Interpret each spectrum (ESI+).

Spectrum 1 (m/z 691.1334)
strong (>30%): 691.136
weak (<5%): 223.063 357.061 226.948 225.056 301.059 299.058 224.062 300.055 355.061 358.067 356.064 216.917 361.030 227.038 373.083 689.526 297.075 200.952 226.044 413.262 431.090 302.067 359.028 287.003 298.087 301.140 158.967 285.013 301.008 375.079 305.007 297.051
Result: Reads as inorganic or metal-containing ion. This scan alone may not settle the call. Estimated probability 0.69. Eluted at 547 s.

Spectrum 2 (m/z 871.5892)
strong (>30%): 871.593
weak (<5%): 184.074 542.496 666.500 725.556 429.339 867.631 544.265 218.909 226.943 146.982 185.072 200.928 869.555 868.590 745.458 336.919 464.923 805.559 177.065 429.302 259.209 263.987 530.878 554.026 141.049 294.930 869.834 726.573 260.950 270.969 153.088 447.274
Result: Tentative composition C48H85N2NaO8P+. This ion alone may not settle the call. Estimated probability 0.65. Eluted at 532 s.
Peak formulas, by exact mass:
146.982 C2H5NaO4P+
260.950 C4H3N2NaO8P+
263.987 C5H8NNaO8P+
544.265 C27H42N2NaO6P+•
745.458 C40H69NNaO8P+•
871.593 C48H85N2NaO8P+ (precursor)

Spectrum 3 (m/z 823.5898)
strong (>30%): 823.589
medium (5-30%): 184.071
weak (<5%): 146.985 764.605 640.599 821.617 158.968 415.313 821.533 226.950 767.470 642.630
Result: Tentative composition C46H84N2O8P+. Estimated probability 0.56. Eluted at 515 s.
Peak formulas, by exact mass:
146.985 C4H4O4P+
158.968 CH4O7P+
184.071 C9H12O4+•
823.589 C46H84N2O8P+ (precursor)

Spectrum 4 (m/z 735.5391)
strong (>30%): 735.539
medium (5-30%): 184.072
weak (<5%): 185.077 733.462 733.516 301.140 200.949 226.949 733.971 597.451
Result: A weak lead: SM 37:6;O2, C42H75N2O6P, [M+H]+. This scan alone may not settle the call. Estimated probability 0.65. Eluted at 513 s.
Peak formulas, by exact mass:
184.072 C5H15NO4P+
735.539 C42H76N2O6P+ (precursor)

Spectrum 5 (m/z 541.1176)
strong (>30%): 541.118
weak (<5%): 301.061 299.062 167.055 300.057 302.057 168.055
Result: Reads as siloxane background ion. Estimated probability 0.95. Eluted at 557 s.

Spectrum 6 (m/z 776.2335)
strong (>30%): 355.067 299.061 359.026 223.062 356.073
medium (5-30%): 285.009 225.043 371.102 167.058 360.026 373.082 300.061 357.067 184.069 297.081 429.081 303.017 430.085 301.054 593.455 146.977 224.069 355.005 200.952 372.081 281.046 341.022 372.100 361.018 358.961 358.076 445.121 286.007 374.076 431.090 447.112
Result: Reads as siloxane background ion. Estimated probability 0.95. Eluted at 537 s.

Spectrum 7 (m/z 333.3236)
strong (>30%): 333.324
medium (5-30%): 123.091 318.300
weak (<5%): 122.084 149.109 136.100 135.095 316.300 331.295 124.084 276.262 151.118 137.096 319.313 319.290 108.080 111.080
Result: Tentative composition C22H41N2+. This scan alone may not settle the call. Estimated probability 0.87. Eluted at 532 s.
Peak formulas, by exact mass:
122.084 C7H10N2+•
123.091 C7H11N2+
136.100 C8H12N2+•
316.300 C22H38N+ (NH3 lost)
333.324 C22H41N2+ (precursor)

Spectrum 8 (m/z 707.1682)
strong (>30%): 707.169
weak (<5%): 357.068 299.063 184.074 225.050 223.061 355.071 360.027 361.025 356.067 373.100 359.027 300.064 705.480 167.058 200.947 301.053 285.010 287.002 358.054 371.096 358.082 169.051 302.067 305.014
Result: Reads as siloxane background ion. This scan alone may not settle the call. Estimated probability 0.93. Eluted at 514 s.

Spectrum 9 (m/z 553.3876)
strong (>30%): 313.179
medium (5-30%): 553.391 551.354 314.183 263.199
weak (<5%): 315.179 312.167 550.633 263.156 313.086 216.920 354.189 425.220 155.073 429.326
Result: Tentative composition C30H58NaO5S+. Estimated probability 0.71. Eluted at 531 s.
Structure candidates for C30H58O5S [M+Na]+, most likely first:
Didodecyl 3,3'-sulphinylbispropionate, CCCCCCCCCCCCOC(=O)CC[S+]([O-])CCC(=O)OCCCCCCCCCCCC, p=0.37
something else, p=0.63
Peak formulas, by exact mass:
313.179 C15H30NaO3S+
553.391 C30H58NaO5S+ (precursor)

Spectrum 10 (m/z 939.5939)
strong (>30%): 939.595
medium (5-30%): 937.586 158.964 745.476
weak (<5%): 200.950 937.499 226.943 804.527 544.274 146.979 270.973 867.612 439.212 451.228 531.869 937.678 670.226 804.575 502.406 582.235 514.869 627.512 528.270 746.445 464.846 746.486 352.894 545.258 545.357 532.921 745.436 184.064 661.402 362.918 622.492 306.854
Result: Tentative composition C49H89NaO13P+. This scan alone may not settle the call. Eluted at 518 s.

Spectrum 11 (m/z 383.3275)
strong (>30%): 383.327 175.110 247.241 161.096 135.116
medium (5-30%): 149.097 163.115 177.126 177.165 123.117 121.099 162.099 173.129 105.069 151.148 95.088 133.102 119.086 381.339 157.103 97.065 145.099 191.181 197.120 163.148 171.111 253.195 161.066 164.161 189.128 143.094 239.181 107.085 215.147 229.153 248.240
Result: [M+H]+ of C27H42O; best candidate, uncertain: CC(C)CCCC(C)C1CCC2C3=CC=C4CC(=O)CCC4(C)C3CCC21C. Eluted at 544 s.

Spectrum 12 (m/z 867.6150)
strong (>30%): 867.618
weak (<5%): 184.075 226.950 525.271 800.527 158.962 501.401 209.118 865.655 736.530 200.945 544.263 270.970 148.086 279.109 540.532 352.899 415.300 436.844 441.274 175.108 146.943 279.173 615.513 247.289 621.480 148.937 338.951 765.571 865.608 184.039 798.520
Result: A weak lead: PC 40:6;O, C48H84NO9P, [M+NH4]+. This scan alone may not settle the call. Estimated probability 0.67. Eluted at 516 s.
Peak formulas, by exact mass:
175.108 C7H15N2O3+
184.039 C11H6NO2+
184.075 C12H10NO+
209.118 C12H17O3+
279.109 C10H20N2O5P+
415.300 C30H39O+
525.271 C26H42N2O7P+
540.532 C34H70NO3+
544.263 C26H43NO9P+
867.618 C48H88N2O9P+ (precursor)

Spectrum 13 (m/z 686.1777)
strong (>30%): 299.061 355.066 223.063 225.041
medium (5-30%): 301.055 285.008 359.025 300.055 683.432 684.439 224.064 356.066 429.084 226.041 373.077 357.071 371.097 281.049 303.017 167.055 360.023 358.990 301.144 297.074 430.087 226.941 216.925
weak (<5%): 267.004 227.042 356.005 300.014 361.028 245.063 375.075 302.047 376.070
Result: Reads as siloxane background ion. Estimated probability 0.95. Eluted at 547 s.

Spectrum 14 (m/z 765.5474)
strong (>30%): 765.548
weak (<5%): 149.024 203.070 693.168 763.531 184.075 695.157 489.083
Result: A weak lead: SM 38:6;O3, C43H77N2O7P, [M+H]+. This scan alone may not settle the call. Estimated probability 0.70. Eluted at 501 s.
Peak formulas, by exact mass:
149.024 C8H5O3+
184.075 C12H10NO+
203.070 C12H11O3+
765.548 C43H78N2O7P+ (precursor)

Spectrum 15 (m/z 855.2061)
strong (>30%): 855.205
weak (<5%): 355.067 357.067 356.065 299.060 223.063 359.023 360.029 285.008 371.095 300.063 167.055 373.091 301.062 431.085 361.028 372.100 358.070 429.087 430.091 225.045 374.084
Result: Tentative composition C42H40NaO18+. This scan alone may not settle the call. Estimated probability 0.77. Eluted at 559 s.
Peak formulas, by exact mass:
167.055 C5H11O6+
300.063 C16H12O6+•
355.067 C15H15O10+
855.205 C42H40NaO18+ (precursor)

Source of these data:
Source given for the study: animalia
Acquired on: maXis
Preparation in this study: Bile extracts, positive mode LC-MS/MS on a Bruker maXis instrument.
Material: bile
Method: positive mode LC-MS/MS, maXis
Project: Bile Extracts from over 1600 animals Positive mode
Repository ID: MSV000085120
